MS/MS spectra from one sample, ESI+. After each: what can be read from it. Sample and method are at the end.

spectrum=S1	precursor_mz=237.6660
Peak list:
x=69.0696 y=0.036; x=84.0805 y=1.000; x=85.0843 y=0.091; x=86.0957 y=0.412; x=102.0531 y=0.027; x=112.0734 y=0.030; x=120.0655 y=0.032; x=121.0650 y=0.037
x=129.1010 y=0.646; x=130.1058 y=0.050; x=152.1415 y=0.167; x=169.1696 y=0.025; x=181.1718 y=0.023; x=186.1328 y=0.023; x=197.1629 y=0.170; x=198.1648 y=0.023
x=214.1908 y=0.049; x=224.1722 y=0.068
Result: Unassigned. Observed at 161 s.

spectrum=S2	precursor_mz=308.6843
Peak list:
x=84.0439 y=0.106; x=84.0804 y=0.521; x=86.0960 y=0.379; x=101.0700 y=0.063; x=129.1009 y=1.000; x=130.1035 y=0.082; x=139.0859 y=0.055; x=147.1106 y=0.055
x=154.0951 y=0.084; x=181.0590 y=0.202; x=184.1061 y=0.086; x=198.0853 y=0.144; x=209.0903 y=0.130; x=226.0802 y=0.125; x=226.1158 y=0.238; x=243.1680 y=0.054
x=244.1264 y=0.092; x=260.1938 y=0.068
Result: Small ions: 86.0960 C5H12N+, 84.0804 C5H10N+, 84.0439 C4H6NO+. Observed at 162 s.

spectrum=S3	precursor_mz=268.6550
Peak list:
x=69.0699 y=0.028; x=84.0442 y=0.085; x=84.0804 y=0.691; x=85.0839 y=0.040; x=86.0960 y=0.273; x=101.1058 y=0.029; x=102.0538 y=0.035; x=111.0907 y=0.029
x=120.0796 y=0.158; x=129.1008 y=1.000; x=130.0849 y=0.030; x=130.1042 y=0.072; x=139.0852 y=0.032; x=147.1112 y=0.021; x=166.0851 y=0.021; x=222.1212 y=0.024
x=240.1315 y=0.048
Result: No confident match or formula. Observed at 164 s.

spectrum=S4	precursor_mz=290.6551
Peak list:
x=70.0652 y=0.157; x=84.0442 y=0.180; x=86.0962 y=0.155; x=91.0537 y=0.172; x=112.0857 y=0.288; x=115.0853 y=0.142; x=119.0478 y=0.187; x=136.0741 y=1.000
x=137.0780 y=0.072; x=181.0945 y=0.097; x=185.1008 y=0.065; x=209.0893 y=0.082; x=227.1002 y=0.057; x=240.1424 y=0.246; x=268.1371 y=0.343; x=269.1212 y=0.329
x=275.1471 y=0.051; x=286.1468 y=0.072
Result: Small ions: 86.0962 C5H12N+, 84.0442 C4H6NO+, 70.0652 C4H8N+. Observed at 166 s.

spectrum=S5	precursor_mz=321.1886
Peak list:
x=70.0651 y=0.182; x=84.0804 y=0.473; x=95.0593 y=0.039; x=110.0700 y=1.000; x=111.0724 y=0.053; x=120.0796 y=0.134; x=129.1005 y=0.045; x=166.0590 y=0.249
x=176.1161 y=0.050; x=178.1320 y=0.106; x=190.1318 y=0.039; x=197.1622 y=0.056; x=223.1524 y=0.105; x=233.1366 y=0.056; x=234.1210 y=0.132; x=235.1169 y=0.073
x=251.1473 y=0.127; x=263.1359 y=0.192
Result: Small ions: 84.0804 C5H10N+, 70.0651 C4H8N+. Observed at 167 s.

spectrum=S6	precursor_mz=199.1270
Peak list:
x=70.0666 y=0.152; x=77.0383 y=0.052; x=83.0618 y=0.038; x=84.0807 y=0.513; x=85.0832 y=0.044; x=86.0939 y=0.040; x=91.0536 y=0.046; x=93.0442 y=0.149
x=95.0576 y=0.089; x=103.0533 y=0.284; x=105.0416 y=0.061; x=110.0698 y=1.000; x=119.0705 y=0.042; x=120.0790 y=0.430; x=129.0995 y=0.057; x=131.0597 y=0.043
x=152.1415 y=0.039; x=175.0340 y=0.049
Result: Small ions: 84.0807 C5H10N+. Observed at 167 s.

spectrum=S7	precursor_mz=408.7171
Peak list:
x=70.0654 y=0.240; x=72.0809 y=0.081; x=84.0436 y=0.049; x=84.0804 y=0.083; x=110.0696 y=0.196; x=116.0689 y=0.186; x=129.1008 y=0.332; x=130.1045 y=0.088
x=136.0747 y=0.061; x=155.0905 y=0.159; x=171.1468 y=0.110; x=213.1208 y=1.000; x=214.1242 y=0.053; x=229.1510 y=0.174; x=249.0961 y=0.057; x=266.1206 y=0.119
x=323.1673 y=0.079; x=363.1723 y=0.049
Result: Small ions: 84.0804 C5H10N+, 72.0809 C4H10N+, 70.0654 C4H8N+. Observed at 169 s.

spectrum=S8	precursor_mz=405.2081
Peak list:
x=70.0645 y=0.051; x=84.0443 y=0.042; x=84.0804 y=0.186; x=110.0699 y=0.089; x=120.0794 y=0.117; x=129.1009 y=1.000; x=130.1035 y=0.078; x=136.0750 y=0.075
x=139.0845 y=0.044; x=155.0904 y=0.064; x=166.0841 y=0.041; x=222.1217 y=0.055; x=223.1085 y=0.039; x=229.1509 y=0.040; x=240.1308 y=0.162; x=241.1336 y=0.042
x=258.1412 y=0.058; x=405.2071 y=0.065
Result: Small ions: 84.0804 C5H10N+, 70.0645 C4H8N+. Observed at 169 s.

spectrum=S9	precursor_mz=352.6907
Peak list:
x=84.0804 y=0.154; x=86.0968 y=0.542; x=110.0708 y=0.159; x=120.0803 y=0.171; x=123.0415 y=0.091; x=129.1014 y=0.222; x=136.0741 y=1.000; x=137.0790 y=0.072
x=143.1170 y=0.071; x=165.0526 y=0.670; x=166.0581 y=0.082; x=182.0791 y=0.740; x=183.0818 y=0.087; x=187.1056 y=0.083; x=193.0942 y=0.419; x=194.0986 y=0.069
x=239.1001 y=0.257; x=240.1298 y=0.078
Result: Small ions: 120.0803 C8H10N+, 110.0708 C5H8N3+, 86.0968 C5H12N+, 84.0804 C5H10N+. Observed at 170 s.

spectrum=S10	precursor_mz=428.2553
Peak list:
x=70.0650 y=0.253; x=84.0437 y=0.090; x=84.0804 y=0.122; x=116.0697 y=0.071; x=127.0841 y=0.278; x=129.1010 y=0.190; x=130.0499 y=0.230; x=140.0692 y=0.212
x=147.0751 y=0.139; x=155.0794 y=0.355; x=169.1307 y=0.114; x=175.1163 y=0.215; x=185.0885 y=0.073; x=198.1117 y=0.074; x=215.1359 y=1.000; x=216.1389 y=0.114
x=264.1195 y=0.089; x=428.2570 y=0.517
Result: Small ions: 130.0499 C5H8NO3+, 84.0804 C5H10N+, 84.0437 C4H6NO+, 70.0650 C4H8N+. Observed at 170 s.

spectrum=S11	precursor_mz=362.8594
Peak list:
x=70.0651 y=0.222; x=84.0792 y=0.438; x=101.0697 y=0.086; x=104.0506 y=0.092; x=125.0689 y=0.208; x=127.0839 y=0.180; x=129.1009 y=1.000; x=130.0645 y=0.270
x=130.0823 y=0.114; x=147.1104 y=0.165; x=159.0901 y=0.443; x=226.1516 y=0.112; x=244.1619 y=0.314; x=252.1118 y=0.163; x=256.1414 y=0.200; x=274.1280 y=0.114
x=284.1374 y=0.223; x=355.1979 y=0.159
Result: Small ions: 130.0645 C9H8N+, 70.0651 C4H8N+. Observed at 172 s.

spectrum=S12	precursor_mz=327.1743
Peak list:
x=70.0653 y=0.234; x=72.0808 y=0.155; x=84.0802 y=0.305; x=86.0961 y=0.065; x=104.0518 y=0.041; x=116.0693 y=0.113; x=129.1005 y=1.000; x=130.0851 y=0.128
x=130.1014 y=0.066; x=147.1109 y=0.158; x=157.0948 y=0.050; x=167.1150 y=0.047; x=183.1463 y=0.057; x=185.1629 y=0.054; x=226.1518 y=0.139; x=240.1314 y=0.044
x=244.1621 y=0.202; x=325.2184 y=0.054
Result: Neutral losses: C6H12O6 to 147.1109. Small ions: 86.0961 C5H12N+, 84.0802 C5H10N+, 72.0808 C4H10N+, 70.0653 C4H8N+. Observed at 173 s.

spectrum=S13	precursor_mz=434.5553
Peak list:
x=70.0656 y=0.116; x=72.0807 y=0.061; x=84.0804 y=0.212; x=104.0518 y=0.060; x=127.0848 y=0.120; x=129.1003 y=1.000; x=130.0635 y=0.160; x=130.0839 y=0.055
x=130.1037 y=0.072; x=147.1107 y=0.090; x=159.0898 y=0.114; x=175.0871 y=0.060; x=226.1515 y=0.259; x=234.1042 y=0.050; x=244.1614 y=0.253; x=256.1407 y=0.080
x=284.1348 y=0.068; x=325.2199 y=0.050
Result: Small ions: 84.0804 C5H10N+, 72.0807 C4H10N+, 70.0656 C4H8N+. Observed at 173 s.

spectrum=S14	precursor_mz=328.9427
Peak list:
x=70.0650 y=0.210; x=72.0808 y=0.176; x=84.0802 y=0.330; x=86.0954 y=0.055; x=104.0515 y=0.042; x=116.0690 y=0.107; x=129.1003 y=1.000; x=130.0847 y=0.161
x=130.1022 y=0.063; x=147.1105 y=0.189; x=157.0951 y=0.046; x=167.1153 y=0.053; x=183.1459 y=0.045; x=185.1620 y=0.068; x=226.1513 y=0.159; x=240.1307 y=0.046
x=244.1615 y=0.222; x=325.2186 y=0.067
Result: Small ions: 84.0802 C5H10N+, 72.0808 C4H10N+, 70.0650 C4H8N+. Observed at 174 s.

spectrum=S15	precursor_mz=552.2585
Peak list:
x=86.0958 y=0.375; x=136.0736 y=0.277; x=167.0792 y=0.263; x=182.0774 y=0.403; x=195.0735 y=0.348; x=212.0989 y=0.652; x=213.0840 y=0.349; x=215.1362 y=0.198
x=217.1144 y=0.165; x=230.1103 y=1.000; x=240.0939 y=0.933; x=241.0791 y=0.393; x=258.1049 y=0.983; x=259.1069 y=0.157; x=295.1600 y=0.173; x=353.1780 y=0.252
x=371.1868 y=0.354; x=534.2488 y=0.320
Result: Neutral losses: H2O to 534.2488. Small ions: 86.0958 C5H12N+. Observed at 175 s.

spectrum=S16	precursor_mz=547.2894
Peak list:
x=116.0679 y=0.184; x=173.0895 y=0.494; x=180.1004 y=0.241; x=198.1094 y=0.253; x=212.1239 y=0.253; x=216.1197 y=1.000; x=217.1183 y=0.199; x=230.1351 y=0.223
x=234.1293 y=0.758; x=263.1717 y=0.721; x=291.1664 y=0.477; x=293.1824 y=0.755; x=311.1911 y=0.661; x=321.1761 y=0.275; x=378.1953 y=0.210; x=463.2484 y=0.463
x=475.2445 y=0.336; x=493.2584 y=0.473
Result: Neutral losses: 3 H2O to 493.2584. Observed at 178 s.

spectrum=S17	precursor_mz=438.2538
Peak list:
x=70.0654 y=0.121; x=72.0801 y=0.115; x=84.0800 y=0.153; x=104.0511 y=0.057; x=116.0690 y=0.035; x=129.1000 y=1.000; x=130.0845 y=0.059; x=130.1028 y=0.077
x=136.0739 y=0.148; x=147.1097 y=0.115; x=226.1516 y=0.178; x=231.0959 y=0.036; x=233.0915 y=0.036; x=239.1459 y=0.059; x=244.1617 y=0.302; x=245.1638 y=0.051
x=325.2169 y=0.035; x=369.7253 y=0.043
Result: Small ions: 84.0800 C5H10N+, 72.0801 C4H10N+, 70.0654 C4H8N+. Observed at 178 s.

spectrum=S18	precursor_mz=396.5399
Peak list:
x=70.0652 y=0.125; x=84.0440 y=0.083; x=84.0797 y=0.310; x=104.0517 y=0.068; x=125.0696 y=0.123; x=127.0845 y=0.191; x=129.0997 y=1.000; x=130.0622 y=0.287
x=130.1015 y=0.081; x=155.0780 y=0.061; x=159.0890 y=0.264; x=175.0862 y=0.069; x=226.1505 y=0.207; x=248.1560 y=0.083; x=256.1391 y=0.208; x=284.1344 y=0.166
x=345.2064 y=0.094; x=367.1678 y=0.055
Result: Small ions: 84.0440 C4H6NO+, 70.0652 C4H8N+. Observed at 180 s.

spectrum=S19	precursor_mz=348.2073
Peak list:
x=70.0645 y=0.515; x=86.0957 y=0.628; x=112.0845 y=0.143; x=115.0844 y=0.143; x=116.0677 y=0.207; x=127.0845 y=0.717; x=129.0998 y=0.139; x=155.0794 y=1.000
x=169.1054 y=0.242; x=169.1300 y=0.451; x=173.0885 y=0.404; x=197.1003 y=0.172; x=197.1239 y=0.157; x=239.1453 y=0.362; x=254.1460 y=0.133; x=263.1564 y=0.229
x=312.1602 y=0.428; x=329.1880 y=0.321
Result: Small ions: 86.0957 C5H12N+, 70.0645 C4H8N+. Observed at 181 s.

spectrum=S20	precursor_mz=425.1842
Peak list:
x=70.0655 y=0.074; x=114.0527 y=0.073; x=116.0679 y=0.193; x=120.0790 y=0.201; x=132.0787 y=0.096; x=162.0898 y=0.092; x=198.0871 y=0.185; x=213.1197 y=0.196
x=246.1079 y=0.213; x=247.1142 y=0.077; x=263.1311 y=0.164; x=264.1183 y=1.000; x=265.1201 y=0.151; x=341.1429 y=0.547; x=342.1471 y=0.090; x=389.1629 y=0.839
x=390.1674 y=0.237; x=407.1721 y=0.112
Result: Neutral losses: 2 H2O to 389.1629, C6H10O5 to 263.1311. Small ions: 70.0655 C4H8N+. Observed at 181 s.

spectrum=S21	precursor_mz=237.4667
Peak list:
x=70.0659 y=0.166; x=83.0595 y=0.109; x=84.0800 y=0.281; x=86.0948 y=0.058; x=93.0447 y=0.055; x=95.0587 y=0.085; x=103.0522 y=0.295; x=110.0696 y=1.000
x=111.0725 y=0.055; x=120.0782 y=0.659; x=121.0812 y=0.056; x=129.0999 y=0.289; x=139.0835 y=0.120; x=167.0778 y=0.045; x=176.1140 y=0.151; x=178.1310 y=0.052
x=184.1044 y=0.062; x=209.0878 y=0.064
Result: Unassigned. Observed at 182 s.

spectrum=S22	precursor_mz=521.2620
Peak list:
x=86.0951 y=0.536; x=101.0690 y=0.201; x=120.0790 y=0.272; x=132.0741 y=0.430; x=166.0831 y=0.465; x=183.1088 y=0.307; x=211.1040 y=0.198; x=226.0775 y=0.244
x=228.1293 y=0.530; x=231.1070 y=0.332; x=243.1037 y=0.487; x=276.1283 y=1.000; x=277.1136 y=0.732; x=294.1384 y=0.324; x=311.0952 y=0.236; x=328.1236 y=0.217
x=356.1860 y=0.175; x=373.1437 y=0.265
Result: Unassigned. Observed at 182 s.

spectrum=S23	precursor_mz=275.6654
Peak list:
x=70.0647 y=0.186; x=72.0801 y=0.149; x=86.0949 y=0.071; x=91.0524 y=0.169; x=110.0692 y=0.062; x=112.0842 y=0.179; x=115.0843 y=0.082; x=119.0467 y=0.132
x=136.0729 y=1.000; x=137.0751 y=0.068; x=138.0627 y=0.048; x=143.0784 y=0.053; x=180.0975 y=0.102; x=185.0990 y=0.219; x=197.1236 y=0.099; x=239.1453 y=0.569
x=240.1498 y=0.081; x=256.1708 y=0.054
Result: Small ions: 72.0801 C4H10N+, 70.0647 C4H8N+. Observed at 184 s.

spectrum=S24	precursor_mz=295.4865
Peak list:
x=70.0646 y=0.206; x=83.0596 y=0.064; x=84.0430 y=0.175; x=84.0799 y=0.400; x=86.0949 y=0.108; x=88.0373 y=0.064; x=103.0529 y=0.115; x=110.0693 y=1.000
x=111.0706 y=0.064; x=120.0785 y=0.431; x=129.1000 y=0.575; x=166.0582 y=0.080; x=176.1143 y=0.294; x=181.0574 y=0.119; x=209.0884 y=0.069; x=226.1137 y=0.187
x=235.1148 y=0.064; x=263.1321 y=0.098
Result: Small ions: 83.0596 C4H7N2+, 70.0646 C4H8N+. Observed at 184 s.

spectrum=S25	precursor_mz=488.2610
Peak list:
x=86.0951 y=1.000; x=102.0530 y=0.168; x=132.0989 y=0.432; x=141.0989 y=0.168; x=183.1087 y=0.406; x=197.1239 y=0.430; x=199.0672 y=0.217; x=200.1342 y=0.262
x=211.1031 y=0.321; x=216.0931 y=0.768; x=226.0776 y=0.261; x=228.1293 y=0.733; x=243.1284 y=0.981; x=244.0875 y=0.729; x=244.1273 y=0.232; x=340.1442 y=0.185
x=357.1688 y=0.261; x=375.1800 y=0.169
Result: Best ion formula, uncertain: C27H38NO7+. The call may need more than this one scan. Observed at 185 s.

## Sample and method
Source given for the study: food metagenome
Instrument: maXis
Study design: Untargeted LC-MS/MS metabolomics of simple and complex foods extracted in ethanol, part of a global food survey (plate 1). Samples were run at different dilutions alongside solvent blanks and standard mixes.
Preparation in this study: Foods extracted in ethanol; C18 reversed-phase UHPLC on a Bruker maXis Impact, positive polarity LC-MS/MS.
Extract: ethanol
Dose: 10x dilution
Material: food
Method: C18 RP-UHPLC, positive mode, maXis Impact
Project: FOOD Project - Plate 1
Tags: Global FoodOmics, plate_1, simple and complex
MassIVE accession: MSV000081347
